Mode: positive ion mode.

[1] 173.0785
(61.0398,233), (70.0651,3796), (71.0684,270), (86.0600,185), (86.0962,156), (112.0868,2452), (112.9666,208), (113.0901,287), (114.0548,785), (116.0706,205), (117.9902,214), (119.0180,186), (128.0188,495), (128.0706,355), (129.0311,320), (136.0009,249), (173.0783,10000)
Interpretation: Small ions: 128.0706 C6H10NO2+, 116.0706 C5H10NO2+, 114.0548 C5H8NO2+, 112.0868 C5H10N3+, 70.0651 C4H8N+. Commonly read as 70.0651 (proline immonium), though other structures fit. RT 0.3 min.

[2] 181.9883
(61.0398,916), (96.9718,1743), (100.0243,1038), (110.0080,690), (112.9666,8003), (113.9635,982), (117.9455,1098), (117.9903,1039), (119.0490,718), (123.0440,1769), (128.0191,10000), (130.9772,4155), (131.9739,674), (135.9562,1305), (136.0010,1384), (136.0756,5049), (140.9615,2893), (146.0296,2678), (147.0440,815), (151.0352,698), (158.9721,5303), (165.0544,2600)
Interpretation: Reads as inorganic or metal-containing ion. This scan alone may not settle the call. RT 0.3 min.

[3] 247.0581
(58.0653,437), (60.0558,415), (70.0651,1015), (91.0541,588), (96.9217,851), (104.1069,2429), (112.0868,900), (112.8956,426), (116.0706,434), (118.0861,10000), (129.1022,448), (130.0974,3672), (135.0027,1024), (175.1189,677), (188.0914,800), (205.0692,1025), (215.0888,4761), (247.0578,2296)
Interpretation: Small ions: 130.0974 C5H12N3O+, 118.0861 C5H12NO2+, 112.0868 C5H10N3+, 91.0541 C7H7+, 70.0651 C4H8N+. RT 0.3 min.

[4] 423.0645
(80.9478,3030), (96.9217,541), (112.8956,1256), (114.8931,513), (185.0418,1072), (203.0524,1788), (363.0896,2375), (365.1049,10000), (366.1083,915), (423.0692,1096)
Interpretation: Reads as metal adduct ion. RT 0.3 min.

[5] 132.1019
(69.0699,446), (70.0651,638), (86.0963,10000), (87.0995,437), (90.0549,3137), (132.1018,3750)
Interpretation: Precursor loses C3H6 to 90.0549, CH2O2 to 86.0963. Tentatively Leucine, CC(C)CC(N)C(=O)O or a related isomer (C6H13NO2, [M+H]+). RT 0.3 min.
Chance of each structure for C6H13NO2 [M+H]+: Leucine, CC(C)CC(N)C(=O)O, p=0.55 | Isoleucine, CCC(C)C(N)C(=O)O, p=0.06 | not listed, p=0.39

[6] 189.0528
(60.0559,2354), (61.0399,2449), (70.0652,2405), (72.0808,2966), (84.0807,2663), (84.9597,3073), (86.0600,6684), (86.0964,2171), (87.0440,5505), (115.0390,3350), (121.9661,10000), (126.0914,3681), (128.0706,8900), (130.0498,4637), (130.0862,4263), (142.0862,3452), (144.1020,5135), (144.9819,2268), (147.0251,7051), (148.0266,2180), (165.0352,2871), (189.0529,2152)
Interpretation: Small ions: 115.0390 C5H7O3+, 87.0440 C4H7O2+, 86.0600 C4H8NO+, 84.0807 C5H10N+, 72.0808 C4H10N+, 70.0652 C4H8N+. Commonly read as 84.0807 (lysine or pipecolate immonium), 70.0652 (proline immonium), though other structures fit. RT 0.3 min.

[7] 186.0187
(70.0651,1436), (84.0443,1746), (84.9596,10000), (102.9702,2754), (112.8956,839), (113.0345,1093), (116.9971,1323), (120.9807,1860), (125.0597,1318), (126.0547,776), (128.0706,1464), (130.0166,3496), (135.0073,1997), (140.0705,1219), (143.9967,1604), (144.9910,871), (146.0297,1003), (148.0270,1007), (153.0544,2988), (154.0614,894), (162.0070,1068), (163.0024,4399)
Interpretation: Reads as calcium adduct ion (CaC4H8N3O3+). RT 0.3 min.

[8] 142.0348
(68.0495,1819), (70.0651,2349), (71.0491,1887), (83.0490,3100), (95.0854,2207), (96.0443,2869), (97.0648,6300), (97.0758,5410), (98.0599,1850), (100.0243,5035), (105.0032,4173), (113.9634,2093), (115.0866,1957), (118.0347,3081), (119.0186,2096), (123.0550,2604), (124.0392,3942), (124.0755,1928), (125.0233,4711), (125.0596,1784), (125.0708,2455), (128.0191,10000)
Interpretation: Precursor loses C2H2O to 100.0243. RT 0.3 min.

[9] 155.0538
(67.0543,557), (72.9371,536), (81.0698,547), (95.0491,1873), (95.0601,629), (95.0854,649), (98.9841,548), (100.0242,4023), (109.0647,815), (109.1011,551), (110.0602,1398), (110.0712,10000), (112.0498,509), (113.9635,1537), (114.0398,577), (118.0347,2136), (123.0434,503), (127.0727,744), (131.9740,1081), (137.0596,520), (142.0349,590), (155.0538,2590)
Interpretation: Best ion formula, uncertain: C3H8N4NaO2+. This scan alone may not settle the call. Much of the strong signal is not assigned to this ion. RT 0.3 min.

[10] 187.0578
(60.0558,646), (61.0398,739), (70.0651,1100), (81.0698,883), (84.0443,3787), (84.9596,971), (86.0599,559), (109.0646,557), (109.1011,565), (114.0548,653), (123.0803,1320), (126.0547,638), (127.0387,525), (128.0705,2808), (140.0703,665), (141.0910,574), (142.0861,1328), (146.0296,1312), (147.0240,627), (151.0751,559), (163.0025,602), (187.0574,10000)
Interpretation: Small ions: 114.0548 C5H8NO2+, 84.0443 C4H6NO+. Commonly read as 84.0443 (glutamate or glutamine fragment), though other structures fit. RT 0.3 min.

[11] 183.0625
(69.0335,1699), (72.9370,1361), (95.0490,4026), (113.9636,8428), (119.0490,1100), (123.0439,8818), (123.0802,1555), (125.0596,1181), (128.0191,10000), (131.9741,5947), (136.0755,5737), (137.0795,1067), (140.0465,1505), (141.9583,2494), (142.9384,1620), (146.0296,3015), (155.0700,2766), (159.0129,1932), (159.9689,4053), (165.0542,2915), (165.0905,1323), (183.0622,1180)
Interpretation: Best ion formula, uncertain: C7H12NaO4+. Another ion of the same compound would help confirm this. Much of the strong signal is not assigned to this ion. RT 0.3 min.

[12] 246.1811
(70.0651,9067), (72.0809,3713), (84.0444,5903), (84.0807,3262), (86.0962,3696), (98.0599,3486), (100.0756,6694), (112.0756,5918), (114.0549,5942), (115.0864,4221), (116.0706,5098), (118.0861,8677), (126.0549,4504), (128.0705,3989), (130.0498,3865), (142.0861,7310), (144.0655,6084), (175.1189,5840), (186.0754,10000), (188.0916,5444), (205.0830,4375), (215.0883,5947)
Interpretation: Best ion formula, uncertain: C11H24N3O3+. The call may need more than this one scan. RT 0.4 min.

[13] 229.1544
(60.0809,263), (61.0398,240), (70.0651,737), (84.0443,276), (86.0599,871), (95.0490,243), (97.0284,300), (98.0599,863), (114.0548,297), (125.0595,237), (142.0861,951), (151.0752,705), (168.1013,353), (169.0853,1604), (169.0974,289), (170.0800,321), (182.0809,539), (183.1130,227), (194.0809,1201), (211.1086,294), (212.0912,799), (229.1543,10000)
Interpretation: Precursor loses C2H6O to 183.1130, C3H9N to 170.0800. Best ion formula, uncertain: C11H21N2O3+. RT 0.4 min.

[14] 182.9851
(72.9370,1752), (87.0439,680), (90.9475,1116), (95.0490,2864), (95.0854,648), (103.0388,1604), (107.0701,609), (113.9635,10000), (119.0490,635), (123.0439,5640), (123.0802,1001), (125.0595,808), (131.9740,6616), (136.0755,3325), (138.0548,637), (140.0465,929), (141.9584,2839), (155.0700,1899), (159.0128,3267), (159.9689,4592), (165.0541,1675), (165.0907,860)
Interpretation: Reads as iron adduct ion (FeC5H7N2O2+). RT 0.4 min.

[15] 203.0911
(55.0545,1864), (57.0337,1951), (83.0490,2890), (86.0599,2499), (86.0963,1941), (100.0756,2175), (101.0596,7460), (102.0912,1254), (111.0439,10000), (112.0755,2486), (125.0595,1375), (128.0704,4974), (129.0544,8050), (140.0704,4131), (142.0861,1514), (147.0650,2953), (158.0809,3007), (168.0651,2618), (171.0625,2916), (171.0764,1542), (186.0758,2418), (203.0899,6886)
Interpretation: Precursor loses C6H10O4 to 57.0337. Small ions: 158.0809 C7H12NO3+, 147.0650 C6H11O4+, 140.0704 C7H10NO2+, 129.0544 C6H9O3+, 128.0704 C6H10NO2+, 111.0439 C6H7O2+, 101.0596 C5H9O2+, 83.0490 C5H7O+. RT 0.5 min.

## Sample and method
Source given for the study: built environment
MS platform: Q Exactive
This injection: setting: research building; extract: 50% ethanol; surface location: stair_handrail; material: metal surface swab; method: C18 positive ESI Q Exactive Plus
Dataset: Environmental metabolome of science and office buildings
Tags: built environment
Repository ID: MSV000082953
